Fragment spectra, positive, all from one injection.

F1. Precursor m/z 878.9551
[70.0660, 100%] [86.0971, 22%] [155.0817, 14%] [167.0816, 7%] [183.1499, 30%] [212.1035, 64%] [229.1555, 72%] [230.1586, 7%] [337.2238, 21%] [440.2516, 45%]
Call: Fragments with one fitting formula: 155.0817 C7H11N2O2+, 86.0971 C5H12N+, 70.0660 C4H8N+. tR 8.5 min.

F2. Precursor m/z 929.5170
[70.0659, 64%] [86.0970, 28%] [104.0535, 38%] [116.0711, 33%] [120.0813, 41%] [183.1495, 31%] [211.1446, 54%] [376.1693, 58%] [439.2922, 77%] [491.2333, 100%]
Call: Fragments with one fitting formula: 120.0813 C8H10N+, 116.0711 C5H10NO2+, 86.0970 C5H12N+, 70.0659 C4H8N+. tR 8.3 min.

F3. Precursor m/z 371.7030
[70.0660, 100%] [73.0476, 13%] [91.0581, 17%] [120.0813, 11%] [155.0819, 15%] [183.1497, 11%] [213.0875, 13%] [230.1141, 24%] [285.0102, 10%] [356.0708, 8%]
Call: Fragments with one fitting formula: 155.0819 C7H11N2O2+, 120.0813 C8H10N+. tR 8.2 min.

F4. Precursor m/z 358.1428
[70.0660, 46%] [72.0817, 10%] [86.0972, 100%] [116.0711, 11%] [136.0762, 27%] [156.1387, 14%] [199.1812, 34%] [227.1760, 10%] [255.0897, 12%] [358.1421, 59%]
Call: Fragments with one fitting formula: 156.1387 C9H18NO+, 136.0762 C8H10NO+, 116.0711 C5H10NO2+, 86.0972 C5H12N+. tR 8.4 min.

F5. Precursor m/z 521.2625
[70.0660, 100%][C4H8N+] [110.0718, 42%][C5H8N3+] [120.0816, 27%][C8H10N+] [136.0761, 47%][C8H10NO+] [217.1341, 26%][C13H17N2O+] [261.1236, 18%][C14H17N2O3+] [476.2281, 28%][C23H32N4O7+•] [476.7303, 21%] [512.2209, 27%] [512.7213, 23%]
Call: Best ion formula, uncertain: C25H37N4O8+. Confidence 0.82. tR 8.1 min.

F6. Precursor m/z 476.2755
[70.0660, 61%][C4H8N+] [86.0972, 7%][C5H12N+] [116.0710, 9%][C5H10NO2+] [117.0374, 33%] [214.0906, 18%] [229.1553, 17%][C11H21N2O3+] [266.1368, 16%] [333.2165, 13%][C17H30N2NaO3+] [379.2212, 38%][C18H32N2NaO5+] [476.2746, 100%][precursor]
Call: C23H39N3NaO6+; most likely C23H39N3O6 as [M+Na]+. No structure assigned. This ion alone may not settle the call. Confidence 0.73. tR 8.2 min.

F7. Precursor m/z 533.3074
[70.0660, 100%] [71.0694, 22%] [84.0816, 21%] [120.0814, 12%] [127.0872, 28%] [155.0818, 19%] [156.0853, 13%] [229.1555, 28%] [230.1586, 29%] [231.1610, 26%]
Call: Fragments with one fitting formula: 155.0818 C7H11N2O2+, 127.0872 C6H11N2O+, 120.0814 C8H10N+, 84.0816 C5H10N+. tR 8.4 min.

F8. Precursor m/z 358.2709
[70.0660, 7%][C4H8N+] [86.0972, 100%][C5H12N+] [199.1811, 37%][C11H23N2O+] [227.1760, 16%][C12H23N2O2+]
Call: C18H36N3O4+; most likely C18H35N3O4 as [M+H]+. No structure assigned. Confidence 0.99. tR 8.3 min.
Possible structures for C18H35N3O4 [M+H]+ (probability): Leu-leu-leu, CC(C)CC(N)C(=O)NC(CC(C)C)C(=O)NC(CC(C)C)C(=O)O 0.15 | Ile-Ile-Ile, CCC(C)C(N)C(=O)NC(C(=O)NC(C(=O)O)C(C)CC)C(C)CC 0.04 | something else 0.81

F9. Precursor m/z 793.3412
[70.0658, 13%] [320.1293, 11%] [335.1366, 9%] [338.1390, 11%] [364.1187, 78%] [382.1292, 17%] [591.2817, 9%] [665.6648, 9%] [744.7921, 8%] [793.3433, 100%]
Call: Fragments with one fitting formula: 70.0658 C4H8N+. tR 8.5 min.

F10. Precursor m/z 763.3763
[70.0660, 17%][C4H8N+] [91.0167, 4%] [117.8833, 4%] [460.7107, 5%] [506.2757, 26%] [606.2180, 5%] [649.3329, 18%] [674.3640, 35%] [746.3497, 31%][C36H49N7NaO9+] [763.3766, 100%][precursor]
Call: C36H52N8NaO9+; most likely C36H52N8O9 as [M+Na]+. No structure assigned. Confidence 0.77. tR 8.2 min.
Possible structures for C36H52N8O9 [M+Na]+ (probability): CCC(C)C(NC(=O)C1CCCN1C(=O)CNC(=O)C1CCCN1C(=O)C(N)Cc1ccccc1)C(=O)N1CCCC1C(=O)NC(CC(N)=O)C(=O)O 0.30 | something else 0.70

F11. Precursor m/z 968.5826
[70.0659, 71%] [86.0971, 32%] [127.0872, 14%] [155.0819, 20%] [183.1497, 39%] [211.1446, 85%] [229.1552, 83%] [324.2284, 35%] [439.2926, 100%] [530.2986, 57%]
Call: Fragments with one fitting formula: 155.0819 C7H11N2O2+, 127.0872 C6H11N2O+, 86.0971 C5H12N+, 70.0659 C4H8N+. tR 8.3 min.

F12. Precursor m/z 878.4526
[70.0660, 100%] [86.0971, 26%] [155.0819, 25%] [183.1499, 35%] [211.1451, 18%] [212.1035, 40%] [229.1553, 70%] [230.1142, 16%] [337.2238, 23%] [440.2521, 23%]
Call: Fragments with one fitting formula: 155.0819 C7H11N2O2+, 86.0971 C5H12N+. tR 8.5 min.

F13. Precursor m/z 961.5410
[70.0659, 100%][C4H8N+] [116.0712, 53%][C5H10NO2+] [120.0813, 43%][C8H10N+] [136.0760, 49%][C8H10NO+] [183.1497, 44%][C10H19N2O+] [211.1445, 64%][C11H19N2O2+] [217.1342, 52%][C13H17N2O+] [261.1237, 44%][C14H17N2O3+] [439.2930, 53%] [523.2562, 77%]
Call: Best ion formula, uncertain: C50H73N8O11+. Confidence 0.69. tR 8.3 min.

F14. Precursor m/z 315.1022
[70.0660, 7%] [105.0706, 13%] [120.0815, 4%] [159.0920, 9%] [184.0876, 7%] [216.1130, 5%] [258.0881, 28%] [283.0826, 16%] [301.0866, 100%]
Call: Fragments with one fitting formula: 159.0920 C10H11N2+, 105.0706 C8H9+, 70.0660 C4H8N+. tR 8.0 min.

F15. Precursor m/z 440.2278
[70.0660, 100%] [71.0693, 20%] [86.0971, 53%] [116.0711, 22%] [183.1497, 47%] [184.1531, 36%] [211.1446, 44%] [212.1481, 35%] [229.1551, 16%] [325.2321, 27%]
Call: Fragments with one fitting formula: 116.0711 C5H10NO2+, 86.0971 C5H12N+. tR 8.1 min.

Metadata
Species: Pseudomonas putida
Mass spectrometer: Q Exactive
Preparation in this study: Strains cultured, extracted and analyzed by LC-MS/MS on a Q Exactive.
Study design: Soil bacterial isolates from a citizen-science antibiotic discovery project were grown and extracted for LC-MS/MS. The dataset was used to mine non-ribosomal peptides by matching spectra to genomes. Runs are one per strain plus blanks or controls, with no treatment groups.
Strain: NA-1
Title: Tiny Earth JGI strains Batch 1
Keywords: Tiny Earth, JGI, Antibiotic Discovery
